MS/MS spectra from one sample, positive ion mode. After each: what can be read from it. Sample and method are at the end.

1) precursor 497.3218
strong (>30%): 89.0599 133.0855 177.1114
medium (5-30%): 87.0432 [C4H7O2+] 102.0635 131.0678 134.0878 146.0966 178.1124 199.0917 [C8H16NaO4+] 221.1377 239.1459 243.1093 283.1729 287.1472 305.1693 [C16H26NaO4+ loss of C13H20O] 331.1725 349.1844 375.1970 393.2086 394.2158 437.2343 438.2407 479.2469 481.2562 482.2654
Call: Ion formula probably C29H46NaO5+. This ion alone may not settle the call. (p = 0.54). It comes off at 189 s.

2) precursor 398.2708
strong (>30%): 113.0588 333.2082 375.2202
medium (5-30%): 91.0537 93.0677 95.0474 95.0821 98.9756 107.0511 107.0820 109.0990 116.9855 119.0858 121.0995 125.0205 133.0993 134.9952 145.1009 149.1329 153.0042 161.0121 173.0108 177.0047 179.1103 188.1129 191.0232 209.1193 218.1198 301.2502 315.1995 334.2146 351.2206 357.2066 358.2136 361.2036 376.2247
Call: Ion formula probably C23H37NNaO3+. This ion alone may not settle the call. Some main peaks are unassigned, so the spectrum may be mixed. It comes off at 626 s.

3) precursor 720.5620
strong (>30%): 121.0963 123.1286 184.0752 185.0733 233.1658 443.2559 538.5218 [C34H68NO3+ loss of C5H11O5P] 595.4855 [C36H68O4P+ loss of C3H11NO4] 596.4802 611.4677 [C32H68O8P+ loss of C7H11N]
Call: A weak lead: PC 31:0, C39H78NO8P, [M+H]+. A better scan would help confirm this. (p = 0.66). It comes off at 878 s.

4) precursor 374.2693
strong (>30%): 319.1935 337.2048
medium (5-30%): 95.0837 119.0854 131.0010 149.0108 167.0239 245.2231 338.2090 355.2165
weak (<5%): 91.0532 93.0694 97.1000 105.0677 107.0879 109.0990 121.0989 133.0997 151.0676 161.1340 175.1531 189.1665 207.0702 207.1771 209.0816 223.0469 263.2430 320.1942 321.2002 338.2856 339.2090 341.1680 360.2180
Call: Ion formula probably C23H36NO3+. This ion alone may not settle the call. Some main peaks are unassigned, so the spectrum may be mixed. It comes off at 582 s.

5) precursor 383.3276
strong (>30%): 91.0533 [C7H7+] 93.0683 [C7H9+] 95.0839 [C7H11+] 105.0686 [C8H9+] 107.0839 [C8H11+] 109.1002 [C8H13+] 119.0844 [C9H11+] 121.1001 [C9H13+] 133.1007 [C10H13+] 135.1150 [C10H15+] 147.1152 [C11H15+] 161.1315 [C12H17+] 175.1487 [C13H19+]
medium (5-30%): 77.0364 79.0541 [C6H7+] 81.0686 [C6H9+] 94.0725 96.0866 108.0894 122.1036 123.1141 131.0860 [C10H11+] 136.1186 137.1316 [C10H17+] 145.1024 [C11H13+] 149.1313 [C11H17+] 163.1469 [C12H19+] 177.1612 189.1628 [C14H21+ loss of C13H22O] 191.1821 203.1790 [C15H23+ loss of C12H20O] 205.1945 [C15H25+ loss of C12H18O] 219.2119 [C16H27+ loss of C11H16O] 287.2731 [C21H35+ loss of C6H8O] 305.2805 [C21H37O+ loss of C6H6]
weak (<5%): 111.0787 [C7H11O+]
Call: The ion is C27H43O+. Class: Steroids and steroid derivatives. A better scan would help confirm this. (p = 0.92). It comes off at 641 s.

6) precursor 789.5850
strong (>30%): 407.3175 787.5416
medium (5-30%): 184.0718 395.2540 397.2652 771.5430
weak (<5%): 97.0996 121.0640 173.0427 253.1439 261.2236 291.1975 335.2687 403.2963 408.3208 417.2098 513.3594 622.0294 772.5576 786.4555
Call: Ion formula probably C46H82N2O6P+. It comes off at 741 s.

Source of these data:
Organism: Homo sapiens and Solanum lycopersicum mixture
MS platform: maXis
Extract: 70/30 methanol/water, SPE Oasis HLB
Serum percent: 25
Material: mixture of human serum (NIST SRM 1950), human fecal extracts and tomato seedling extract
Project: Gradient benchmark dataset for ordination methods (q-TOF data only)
